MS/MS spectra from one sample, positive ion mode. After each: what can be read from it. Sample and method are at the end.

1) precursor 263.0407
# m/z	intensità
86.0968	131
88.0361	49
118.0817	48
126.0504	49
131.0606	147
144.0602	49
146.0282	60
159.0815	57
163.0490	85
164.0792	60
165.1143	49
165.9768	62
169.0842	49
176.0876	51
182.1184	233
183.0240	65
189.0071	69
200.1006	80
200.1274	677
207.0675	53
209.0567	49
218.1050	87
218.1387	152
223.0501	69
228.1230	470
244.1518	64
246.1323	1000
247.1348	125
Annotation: No confident match or formula. tR 33 s.

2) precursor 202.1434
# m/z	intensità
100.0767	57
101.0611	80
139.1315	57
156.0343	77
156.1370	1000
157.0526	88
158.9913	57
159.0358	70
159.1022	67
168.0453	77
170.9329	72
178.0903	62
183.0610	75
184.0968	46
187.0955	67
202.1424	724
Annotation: Neutral losses: CH2O2 to 156.1370. By mass alone: 159.1022 C8H15O3+. tR 41 s.

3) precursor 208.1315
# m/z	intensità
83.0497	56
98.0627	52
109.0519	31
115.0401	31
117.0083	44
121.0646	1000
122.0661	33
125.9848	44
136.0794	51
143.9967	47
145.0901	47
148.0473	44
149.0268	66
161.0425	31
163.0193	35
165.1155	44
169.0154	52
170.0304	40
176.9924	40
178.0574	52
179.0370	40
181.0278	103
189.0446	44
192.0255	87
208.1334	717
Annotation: By mass alone: 121.0646 C8H9O+, 83.0497 C5H7O+. tR 47 s.

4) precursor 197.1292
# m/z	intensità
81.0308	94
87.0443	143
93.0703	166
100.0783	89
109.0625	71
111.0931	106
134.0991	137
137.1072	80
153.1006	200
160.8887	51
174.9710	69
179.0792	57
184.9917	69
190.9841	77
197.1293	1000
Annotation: Best ion formula, uncertain: C10H17N2O2+. A better scan would help confirm this. tR 89 s.

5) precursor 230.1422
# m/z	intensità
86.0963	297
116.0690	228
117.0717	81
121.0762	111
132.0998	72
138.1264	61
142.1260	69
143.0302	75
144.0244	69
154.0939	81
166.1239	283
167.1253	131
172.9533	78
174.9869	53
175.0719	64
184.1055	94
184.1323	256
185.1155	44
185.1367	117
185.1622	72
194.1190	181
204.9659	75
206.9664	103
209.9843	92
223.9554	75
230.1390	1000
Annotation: By mass alone: 86.0963 C5H12N+. tR 104 s.

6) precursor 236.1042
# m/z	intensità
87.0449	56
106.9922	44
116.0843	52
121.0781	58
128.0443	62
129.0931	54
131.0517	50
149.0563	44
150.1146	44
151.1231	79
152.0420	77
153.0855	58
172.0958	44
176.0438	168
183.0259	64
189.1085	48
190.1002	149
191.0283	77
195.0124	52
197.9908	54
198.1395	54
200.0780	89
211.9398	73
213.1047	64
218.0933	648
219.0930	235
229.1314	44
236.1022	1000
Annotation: Neutral losses: H2O to 218.0933. tR 120 s.

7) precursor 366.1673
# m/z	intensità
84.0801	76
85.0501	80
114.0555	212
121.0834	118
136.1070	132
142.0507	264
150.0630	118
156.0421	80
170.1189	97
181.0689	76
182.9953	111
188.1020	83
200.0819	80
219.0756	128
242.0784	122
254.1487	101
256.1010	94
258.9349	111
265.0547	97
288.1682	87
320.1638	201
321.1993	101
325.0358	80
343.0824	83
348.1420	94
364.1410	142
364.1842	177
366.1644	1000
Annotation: By mass alone: 114.0555 C5H8NO2+. tR 122 s.

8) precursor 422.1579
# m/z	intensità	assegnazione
84.0807	56	C5H10N+
98.9727	46
128.0327	44
137.0596	63
149.0152	125	C9H6Cl+
164.0460	90	C7H6N3O2+
164.9886	44
167.0242	70
169.0208	51
170.0381	49
182.0575	112	C6H13ClNO3+
183.0591	49
210.0872	412	C9H12N3O3+
211.0535	44
214.1083	66
223.0519	49	C12H12ClO2+
245.1350	44
252.9715	59
263.9203	63
277.1500	51
280.0992	64
304.1379	59
333.0563	46
371.9722	47
376.7449	54
377.0156	195
386.0116	46
422.1592	1000	C19H25ClN5O4+ precursor
Annotation: Ion C19H25ClN5O4+, likely [M+H]+ of C19H24ClN5O4; structure open. A better scan would help confirm this. tR 124 s.
Chance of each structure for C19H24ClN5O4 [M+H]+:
O=c1n(CCCN2CCN(c3ccc(O)c(Cl)c3)CC2)nc2n1C=CC(O)C2O: 36%
other: 64%

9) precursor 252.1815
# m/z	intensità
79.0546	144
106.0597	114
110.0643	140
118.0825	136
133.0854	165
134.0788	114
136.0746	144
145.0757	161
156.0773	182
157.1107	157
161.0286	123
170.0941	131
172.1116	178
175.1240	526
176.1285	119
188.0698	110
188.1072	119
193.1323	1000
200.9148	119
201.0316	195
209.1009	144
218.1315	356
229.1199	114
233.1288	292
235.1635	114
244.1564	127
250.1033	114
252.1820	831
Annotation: No annotation. tR 125 s.

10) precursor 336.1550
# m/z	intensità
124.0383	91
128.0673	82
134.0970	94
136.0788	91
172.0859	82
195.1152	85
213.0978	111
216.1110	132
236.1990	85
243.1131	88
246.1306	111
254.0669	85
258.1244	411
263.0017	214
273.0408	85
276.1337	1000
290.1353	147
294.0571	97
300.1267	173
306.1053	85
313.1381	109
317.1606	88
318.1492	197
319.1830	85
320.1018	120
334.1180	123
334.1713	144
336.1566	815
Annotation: Neutral losses: C2H4O2 to 276.1337. By mass alone: 134.0970 C9H12N+. tR 126 s.

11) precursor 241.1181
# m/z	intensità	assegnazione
82.0663	50
84.0804	155	C5H10N+
100.0766	109	C5H10NO+
114.1012	57
119.0705	57	C5H11O3+
129.1042	52
130.0869	249	C6H12NO2+
132.0823	71
133.0612	67	C4H9N2O3+
133.8319	44
134.0949	633
135.1005	153
141.0670	46
150.0768	44	C5H12NO4+ (loss of C6H5N)
152.1085	42
152.1286	44
156.1400	42
178.0870	105	C10H12NO2+ (loss of CH5NO2)
183.0722	57
192.1141	52
195.0616	73
196.0957	98
197.1292	1000	C10H17N2O2+ (loss of CO2)
206.1109	46
210.9129	57
213.0816	69
237.1152	48
241.1218	105
Annotation: Ion C11H17N2O4+, likely [M+H]+ of C11H16N2O4; structure open. tR 127 s.

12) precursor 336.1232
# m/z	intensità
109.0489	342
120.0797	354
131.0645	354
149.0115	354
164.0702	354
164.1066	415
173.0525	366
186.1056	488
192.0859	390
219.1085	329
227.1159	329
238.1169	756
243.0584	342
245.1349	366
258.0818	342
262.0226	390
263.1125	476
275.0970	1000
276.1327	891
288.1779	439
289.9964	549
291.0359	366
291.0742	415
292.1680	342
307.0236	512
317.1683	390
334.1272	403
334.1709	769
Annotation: Best ion formula, uncertain: C20H18NO4+. Possibly formed in the source. tR 130 s.

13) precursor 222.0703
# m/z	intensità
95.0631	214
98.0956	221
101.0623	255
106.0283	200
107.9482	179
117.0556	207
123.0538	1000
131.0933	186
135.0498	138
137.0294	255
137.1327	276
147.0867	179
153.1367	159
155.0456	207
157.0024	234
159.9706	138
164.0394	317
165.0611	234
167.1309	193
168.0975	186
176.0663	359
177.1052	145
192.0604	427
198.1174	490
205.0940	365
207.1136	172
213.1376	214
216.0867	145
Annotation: Neutral losses: CH2O to 192.0604. tR 130 s.

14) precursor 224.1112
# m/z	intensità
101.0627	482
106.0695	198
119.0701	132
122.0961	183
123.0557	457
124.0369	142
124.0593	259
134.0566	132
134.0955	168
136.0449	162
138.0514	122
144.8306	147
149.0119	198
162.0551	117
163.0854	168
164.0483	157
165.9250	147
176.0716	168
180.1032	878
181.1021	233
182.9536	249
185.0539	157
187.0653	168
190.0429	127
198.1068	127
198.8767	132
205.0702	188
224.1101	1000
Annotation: By mass alone: 122.0961 C8H12N+, 119.0701 C5H11O3+. tR 131 s.

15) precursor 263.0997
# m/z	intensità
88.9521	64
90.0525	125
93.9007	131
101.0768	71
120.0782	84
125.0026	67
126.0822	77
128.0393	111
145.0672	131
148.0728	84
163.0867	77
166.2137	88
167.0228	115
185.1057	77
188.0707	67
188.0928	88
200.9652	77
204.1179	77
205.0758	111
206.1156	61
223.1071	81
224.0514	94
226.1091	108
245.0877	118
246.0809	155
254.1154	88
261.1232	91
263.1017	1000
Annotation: Best ion formula, uncertain: C11H16N2NaO4+. This ion alone may not settle the call. tR 132 s.

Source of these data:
Organism or sample type: Homo sapiens
Mass spectrometer: maXis
Study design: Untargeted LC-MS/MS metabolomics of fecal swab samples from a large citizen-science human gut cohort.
Material: feces
Extract: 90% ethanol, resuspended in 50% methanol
Clinical group: unhealthy (not otherwise specified)
Project: AmericanGut3K dataset
Keywords: Fecal
Repository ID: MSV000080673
